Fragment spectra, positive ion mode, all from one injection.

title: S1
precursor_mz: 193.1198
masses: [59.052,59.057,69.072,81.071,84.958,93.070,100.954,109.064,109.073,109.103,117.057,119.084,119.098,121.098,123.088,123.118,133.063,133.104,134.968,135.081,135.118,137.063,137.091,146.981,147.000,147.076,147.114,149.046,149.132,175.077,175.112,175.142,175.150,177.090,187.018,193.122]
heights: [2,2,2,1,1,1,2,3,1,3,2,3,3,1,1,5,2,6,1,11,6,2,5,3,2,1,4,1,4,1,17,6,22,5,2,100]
ann: [null,null,null,null,null,"C7H9+",null,"C7H9O+ (C5H8O lost)",null,"C8H13+ (C4H4O2 lost)",null,null,null,null,null,"C9H15+ (C3H2O2 lost)","C9H9O+ (C3H8O lost)",null,null,"C9H11O+ (C3H6O lost)","C10H15+ (C2H2O2 lost)",null,null,null,null,null,null,null,"C11H17+ (CO2 lost)",null,"C12H15O+ (H2O lost)",null,null,"C11H13O2+ (CH4 lost)",null,"precursor"]
ID: Ion C12H17O2+, likely [M+H]+ of C12H16O2; structure open. This scan alone may not settle the call. (p = 0.84). It comes off at 20.9 min.
Possible structures (probability): Jasmonic acid, CCC=CCC1C(=O)CCC1CC(=O)O as [M+H-H2O]+: 9%; 2,5,7-trimethyl-3,4-dihydro-2H-chromen-4-ol, Cc1cc(C)c2c(c1)OC(C)CC2O as [M+H]+: 8%; 3,8-dimethyl-1,4,5,7,8,8a-hexahydroazulene-2,6-dione, CC1=C2CCC(=O)CC(C)C2CC1=O as [M+H]+: 8%; 1-methyl-5-propan-2-ylbicyclo[3.2.1]oct-3-ene-2,8-dione, CC(C)C12C=CC(=O)C(C)(CC1)C2=O as [M+H]+: 7%; something else: 68%

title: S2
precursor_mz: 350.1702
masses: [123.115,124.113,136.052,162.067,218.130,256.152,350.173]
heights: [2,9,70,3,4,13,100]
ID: Candidate ion formulas, none certain: C17H24N3O5+ 0.30. It comes off at 21.5 min.

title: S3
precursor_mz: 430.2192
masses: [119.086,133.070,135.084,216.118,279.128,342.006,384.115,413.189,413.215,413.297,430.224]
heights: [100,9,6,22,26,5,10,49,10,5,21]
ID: Candidate ion formulas, none certain: C20H36N3O3S2+ 0.32. It comes off at 21.1 min.

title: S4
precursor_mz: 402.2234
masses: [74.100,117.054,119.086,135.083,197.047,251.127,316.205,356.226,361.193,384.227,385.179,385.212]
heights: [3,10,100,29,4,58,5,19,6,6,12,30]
ann: [null,"C5H9O3+","C9H11+",null,"C9H9O5+","C14H19O4+",null,"C22H30NO3+ (CH2O2 lost)",null,null,null,null]
ID: Ion C23H32NO5+, likely [M+NH4]+ of C23H28O5; structure open. (p = 0.85). It comes off at 21.0 min.

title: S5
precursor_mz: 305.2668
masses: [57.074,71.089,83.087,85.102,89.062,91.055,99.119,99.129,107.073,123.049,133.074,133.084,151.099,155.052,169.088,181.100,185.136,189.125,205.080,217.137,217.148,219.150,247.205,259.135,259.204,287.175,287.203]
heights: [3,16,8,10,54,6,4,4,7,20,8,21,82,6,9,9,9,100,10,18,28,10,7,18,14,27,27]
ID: Ion C17H37O4+, likely [M+H]+ of C17H36O4; structure open. It comes off at 21.6 min.

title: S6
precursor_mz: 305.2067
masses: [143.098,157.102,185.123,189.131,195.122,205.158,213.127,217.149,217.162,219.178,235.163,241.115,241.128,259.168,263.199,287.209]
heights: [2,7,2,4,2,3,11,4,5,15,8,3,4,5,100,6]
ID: Candidate ion formulas, none certain: C14H29N2O5+ 0.12. It comes off at 21.3 min.

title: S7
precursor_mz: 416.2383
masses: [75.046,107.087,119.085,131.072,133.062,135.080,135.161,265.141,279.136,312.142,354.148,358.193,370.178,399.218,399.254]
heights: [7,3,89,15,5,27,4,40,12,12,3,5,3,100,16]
ann: ["C3H7O2+",null,"C9H11+","C6H11O3+",null,"C9H11O+",null,"C15H21O4+",null,null,null,null,null,"C24H31O5+ (NH3 lost)",null]
ID: Ion C24H34NO5+, likely [M+NH4]+ of C24H30O5; structure open. (p = 0.90). It comes off at 21.7 min.

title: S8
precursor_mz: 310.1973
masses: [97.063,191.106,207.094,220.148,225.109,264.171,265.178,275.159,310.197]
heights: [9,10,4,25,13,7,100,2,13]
ann: ["C6H9O+","C12H15O2+",null,null,null,null,"C16H25O3+ (CH3NO lost)",null,null]
ID: Tentative composition C17H28NO4+. This scan alone may not settle the call. (p = 0.80). It comes off at 21.3 min.

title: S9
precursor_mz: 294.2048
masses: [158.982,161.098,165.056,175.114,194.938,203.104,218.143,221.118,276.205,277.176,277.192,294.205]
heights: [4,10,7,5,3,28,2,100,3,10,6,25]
ann: [null,"C11H13O+","C9H9O3+","C12H15O+",null,null,null,"C13H17O3+ (C4H11N lost)",null,null,null,"precursor"]
ID: Ion formula C17H28NO3+; adduct and structure open. This scan alone may not settle the call. (p = 0.97). It comes off at 21.6 min.

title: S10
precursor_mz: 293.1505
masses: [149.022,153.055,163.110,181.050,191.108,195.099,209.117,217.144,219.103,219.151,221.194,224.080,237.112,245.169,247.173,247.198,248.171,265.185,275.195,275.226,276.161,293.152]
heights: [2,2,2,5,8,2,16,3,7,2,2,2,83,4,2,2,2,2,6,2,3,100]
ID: Candidate ion formulas, none certain: C15H21N2O4+ 0.17. It comes off at 21.2 min.

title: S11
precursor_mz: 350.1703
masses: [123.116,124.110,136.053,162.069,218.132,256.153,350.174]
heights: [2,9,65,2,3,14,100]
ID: Candidate ion formulas, none certain: C17H24N3O5+ 0.30. It comes off at 21.4 min.

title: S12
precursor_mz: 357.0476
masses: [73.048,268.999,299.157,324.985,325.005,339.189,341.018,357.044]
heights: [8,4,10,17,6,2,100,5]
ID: Reads as siloxane background ion. (p = 0.95). It comes off at 21.0 min.

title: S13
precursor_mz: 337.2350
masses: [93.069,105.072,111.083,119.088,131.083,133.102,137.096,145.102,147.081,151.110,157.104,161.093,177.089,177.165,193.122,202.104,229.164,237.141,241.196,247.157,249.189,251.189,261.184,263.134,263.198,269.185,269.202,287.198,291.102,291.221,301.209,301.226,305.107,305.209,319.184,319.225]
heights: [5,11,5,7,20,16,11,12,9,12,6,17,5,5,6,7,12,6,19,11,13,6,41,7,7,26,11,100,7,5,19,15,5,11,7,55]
ann: ["C7H9+",null,null,null,null,"C10H13+","C9H13O+","C11H13+","C10H11O+",null,null,null,null,"C13H21+","C12H17O2+",null,null,null,"C18H25+ (C2H8O4 lost)",null,null,null,"C17H25O2+ (C3H8O2 lost)",null,"C17H27O2+ (C3H6O2 lost)",null,null,"C19H27O2+ (CH6O2 lost)",null,null,null,null,null,"C19H29O3+ (CH4O lost)",null,"C20H31O3+ (H2O lost)"]
ID: Tentative composition C20H33O4+. (p = 0.62). It comes off at 21.2 min.

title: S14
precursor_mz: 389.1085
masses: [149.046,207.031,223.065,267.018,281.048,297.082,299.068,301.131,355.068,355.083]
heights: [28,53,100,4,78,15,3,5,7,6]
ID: Reads as siloxane background ion. (p = 0.95). It comes off at 21.3 min.

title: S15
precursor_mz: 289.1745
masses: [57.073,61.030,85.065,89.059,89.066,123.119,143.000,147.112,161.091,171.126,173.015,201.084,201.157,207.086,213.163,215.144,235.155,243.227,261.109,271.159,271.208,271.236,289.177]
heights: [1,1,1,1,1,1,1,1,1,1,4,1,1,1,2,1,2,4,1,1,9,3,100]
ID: Tentative composition C16H26NaO3+. This ion alone may not settle the call. It comes off at 21.5 min.

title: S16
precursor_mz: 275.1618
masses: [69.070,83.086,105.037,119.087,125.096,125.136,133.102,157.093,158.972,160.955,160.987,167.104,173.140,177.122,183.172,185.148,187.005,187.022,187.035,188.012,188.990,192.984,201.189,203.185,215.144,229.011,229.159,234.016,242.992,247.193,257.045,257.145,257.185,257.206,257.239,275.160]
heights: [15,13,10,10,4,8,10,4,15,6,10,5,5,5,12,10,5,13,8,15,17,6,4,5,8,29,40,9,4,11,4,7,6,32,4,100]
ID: Mass differences fit CH2O2 to 229.159. By mass alone: 83.086 C6H11+, 69.070 C5H9+. It comes off at 21.0 min.

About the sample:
Organism: Aspergillus sydowii
Instrument: TripleTOF 5600
Strain: EXF-12860
Material: culture supernatant
Treatment: 1 M NaCl (optimal)
Method: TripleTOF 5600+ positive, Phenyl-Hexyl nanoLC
Time: 4 days
Data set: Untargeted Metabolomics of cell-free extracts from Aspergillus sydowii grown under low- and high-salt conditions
